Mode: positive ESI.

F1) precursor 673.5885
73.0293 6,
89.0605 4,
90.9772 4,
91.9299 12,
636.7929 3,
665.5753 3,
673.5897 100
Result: Ion formula C45H78NaO2+; adduct and structure open. This ion alone may not settle the call. Observed at 17.2 min.

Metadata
Sample origin: Homo sapiens
MS platform: Q-Exactive
Preparation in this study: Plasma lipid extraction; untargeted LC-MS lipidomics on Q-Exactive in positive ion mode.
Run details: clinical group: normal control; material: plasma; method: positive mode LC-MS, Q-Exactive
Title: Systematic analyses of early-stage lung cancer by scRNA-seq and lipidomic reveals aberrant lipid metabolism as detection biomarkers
